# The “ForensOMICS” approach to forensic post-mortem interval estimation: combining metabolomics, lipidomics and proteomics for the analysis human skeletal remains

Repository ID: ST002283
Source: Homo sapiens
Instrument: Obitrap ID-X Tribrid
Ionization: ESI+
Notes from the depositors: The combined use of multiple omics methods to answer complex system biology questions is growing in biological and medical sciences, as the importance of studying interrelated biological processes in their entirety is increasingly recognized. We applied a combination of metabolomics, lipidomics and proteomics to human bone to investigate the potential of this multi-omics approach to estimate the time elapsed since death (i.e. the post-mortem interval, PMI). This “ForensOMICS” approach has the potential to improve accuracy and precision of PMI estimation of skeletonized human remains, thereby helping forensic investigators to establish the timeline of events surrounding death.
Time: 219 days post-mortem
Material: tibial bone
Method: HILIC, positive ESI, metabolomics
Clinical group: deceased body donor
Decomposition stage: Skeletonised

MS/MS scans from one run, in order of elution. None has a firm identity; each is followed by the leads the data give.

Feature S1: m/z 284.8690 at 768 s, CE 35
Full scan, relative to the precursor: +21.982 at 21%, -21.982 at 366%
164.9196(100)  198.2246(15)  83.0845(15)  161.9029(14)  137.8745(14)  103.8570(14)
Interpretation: Reads as inorganic or metal-containing ion. Estimated probability 0.65.

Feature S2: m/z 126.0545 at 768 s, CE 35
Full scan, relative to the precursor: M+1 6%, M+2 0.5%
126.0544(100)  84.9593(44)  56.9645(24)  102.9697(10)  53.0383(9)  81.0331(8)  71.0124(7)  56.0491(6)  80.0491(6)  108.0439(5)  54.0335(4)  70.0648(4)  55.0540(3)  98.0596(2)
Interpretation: C6H8NO2+; most likely C6H7NO2 as [M+H]+. No structure assigned.

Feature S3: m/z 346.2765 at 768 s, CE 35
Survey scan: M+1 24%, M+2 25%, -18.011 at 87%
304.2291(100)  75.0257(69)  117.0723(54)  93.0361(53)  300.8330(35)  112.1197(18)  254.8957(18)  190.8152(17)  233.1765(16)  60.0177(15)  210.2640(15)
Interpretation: Neutral losses: C3H6 to 304.2291. Candidate ion formulas, none certain: C19H40NO2S+ (score 0.14, explains 52%). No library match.

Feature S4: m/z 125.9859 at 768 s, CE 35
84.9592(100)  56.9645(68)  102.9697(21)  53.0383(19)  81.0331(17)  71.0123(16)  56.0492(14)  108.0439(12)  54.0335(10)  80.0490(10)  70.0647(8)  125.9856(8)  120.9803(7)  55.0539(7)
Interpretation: Reads as calcium adduct ion (CaC3H4NO2+). Estimated probability 0.65. The spectrum may be mixed.

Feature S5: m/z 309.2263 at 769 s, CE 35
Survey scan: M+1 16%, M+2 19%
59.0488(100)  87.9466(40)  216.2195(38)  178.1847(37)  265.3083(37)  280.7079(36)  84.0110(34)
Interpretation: Tentatively PPG (5), CC(O)COC(C)COC(C)COC(C)COC(C)CO (C15H32O6, [M+H]+). Some main peaks are unassigned, so the spectrum may be mixed.

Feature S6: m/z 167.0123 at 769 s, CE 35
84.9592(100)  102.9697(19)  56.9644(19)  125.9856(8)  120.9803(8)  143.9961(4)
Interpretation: Reads as inorganic or metal-containing ion. Estimated probability 0.80.

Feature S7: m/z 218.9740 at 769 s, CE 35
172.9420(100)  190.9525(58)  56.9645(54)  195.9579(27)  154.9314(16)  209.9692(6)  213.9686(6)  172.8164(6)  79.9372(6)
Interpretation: Reads as inorganic or metal-containing ion. Estimated probability 0.80.

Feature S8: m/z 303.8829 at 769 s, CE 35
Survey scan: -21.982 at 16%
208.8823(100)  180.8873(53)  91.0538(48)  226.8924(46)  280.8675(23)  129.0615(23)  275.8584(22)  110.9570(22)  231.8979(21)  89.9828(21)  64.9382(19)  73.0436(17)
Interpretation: Reads as inorganic or metal-containing ion. Estimated probability 0.80.

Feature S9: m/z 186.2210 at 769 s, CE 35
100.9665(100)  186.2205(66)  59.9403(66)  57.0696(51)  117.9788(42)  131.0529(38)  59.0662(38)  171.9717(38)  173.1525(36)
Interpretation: Ion formula probably C12H28N+. Some main peaks are unassigned, so the spectrum may be mixed.

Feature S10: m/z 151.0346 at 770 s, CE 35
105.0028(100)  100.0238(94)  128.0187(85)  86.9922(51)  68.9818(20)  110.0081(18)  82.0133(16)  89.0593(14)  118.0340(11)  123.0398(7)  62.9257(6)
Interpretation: Reads as magnesium adduct ion (MgC5H7N2O2+). Estimated probability 0.79. The spectrum may be mixed.

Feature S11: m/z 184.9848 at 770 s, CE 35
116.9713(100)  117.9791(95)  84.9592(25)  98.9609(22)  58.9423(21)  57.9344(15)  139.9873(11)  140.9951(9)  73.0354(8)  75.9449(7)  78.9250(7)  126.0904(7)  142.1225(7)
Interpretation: Reads as inorganic or metal-containing ion. Estimated probability 0.80.

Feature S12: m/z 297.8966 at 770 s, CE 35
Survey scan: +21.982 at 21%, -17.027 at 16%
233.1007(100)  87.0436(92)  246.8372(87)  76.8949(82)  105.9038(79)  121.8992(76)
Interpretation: Reads as inorganic or metal-containing ion. Estimated probability 0.65.

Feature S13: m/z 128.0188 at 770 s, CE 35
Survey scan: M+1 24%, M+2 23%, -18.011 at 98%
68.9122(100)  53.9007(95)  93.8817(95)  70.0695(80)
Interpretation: Reads as inorganic or metal-containing ion. Estimated probability 0.65.

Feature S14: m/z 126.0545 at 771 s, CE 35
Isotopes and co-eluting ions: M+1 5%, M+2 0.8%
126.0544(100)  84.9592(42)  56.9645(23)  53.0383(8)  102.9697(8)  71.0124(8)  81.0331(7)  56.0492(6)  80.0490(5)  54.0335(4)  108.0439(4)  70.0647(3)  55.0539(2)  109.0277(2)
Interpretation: C6H8NO2+; most likely C6H7NO2 as [M+H]+. No structure assigned.

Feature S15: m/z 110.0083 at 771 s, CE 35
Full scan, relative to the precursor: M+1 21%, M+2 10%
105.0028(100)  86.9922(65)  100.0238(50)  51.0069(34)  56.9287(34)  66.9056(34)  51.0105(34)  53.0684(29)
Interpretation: Reads as magnesium adduct ion (MgC3H4NO2+). A better scan would help confirm this. Estimated probability 0.94.
